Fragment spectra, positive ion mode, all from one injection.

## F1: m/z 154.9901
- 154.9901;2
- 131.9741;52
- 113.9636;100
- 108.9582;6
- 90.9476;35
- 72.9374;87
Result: Reads as inorganic or metal-containing ion. Eluted at 17.4 min.

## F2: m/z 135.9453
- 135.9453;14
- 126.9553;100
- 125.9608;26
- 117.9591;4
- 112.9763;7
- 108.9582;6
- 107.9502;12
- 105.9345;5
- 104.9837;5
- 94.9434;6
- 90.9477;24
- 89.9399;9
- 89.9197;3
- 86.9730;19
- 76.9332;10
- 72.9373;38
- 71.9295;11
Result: Reads as inorganic or metal-containing ion. Eluted at 17.1 min.

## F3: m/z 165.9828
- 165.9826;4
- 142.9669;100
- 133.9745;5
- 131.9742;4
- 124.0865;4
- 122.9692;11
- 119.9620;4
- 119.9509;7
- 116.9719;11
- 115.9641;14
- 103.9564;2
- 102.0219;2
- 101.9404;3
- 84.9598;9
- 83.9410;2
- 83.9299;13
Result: Reads as inorganic or metal-containing ion. Eluted at 17.1 min.

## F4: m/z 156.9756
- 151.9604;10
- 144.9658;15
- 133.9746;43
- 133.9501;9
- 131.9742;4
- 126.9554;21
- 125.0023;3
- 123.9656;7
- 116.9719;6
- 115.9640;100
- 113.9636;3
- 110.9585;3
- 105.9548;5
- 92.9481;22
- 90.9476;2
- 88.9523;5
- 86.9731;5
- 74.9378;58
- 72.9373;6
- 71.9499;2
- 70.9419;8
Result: Reads as inorganic or metal-containing ion. Eluted at 17.2 min.

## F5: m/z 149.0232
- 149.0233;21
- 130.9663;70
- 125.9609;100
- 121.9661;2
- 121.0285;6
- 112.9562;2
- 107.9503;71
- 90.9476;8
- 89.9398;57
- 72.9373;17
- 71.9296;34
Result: Reads as inorganic or metal-containing ion. Eluted at 17.1 min.

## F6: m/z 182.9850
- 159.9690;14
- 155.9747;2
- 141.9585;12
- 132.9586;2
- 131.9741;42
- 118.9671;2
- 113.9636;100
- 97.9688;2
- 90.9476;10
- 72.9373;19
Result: Reads as inorganic or metal-containing ion. Eluted at 17.4 min.

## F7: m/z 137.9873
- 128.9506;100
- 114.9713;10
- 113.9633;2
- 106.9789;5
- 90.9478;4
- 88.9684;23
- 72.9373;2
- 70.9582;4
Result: Reads as inorganic or metal-containing ion. Eluted at 17.4 min.

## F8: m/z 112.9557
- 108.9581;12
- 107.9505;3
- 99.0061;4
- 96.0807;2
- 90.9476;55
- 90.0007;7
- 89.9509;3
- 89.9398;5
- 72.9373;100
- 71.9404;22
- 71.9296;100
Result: Reads as inorganic or metal-containing ion. Eluted at 17.1 min.

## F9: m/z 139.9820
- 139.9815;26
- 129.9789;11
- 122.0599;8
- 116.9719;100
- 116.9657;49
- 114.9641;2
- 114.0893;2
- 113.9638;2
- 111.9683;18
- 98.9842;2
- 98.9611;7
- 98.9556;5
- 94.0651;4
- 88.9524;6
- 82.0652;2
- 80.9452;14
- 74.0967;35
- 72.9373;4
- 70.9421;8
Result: Reads as inorganic or metal-containing ion. Eluted at 17.2 min.

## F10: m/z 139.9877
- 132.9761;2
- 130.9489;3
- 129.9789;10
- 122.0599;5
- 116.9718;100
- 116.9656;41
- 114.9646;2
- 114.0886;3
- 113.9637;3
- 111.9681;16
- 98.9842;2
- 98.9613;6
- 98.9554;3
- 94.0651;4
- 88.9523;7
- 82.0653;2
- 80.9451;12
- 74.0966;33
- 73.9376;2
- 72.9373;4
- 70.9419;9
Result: Reads as inorganic or metal-containing ion. Eluted at 17.2 min.

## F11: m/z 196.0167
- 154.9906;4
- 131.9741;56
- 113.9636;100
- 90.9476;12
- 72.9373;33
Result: Reads as inorganic or metal-containing ion. Eluted at 17.2 min.

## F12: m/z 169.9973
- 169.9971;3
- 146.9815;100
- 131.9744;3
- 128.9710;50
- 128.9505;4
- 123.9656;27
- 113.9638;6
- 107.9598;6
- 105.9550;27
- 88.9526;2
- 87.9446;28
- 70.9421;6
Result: Reads as inorganic or metal-containing ion. Eluted at 17.1 min.

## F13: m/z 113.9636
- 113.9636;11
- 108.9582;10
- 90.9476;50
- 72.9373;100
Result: Likely iron adduct ion: FeC2H4NO+. Eluted at 17.4 min.

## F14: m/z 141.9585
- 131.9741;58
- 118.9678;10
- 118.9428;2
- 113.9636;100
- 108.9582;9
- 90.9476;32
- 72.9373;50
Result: Reads as inorganic or metal-containing ion. Eluted at 17.4 min.

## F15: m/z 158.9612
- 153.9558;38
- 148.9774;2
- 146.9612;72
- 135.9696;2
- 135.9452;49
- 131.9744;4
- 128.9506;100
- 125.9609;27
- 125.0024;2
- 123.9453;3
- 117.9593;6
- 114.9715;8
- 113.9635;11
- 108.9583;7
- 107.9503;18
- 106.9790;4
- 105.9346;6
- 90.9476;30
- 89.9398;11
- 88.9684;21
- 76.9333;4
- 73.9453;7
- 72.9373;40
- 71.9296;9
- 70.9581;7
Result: Reads as inorganic or metal-containing ion. Eluted at 17.4 min.

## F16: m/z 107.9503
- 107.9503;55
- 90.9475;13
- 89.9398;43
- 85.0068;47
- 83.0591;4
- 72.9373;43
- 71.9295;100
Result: Reads as inorganic or metal-containing ion. Eluted at 17.3 min.

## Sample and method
Instrument: Q Exactive
Sample metadata: run type: standard; method: Q Exactive, Scherzo column
Project: Fungal symbiont annotation validation
Keywords: Fungal symbiont
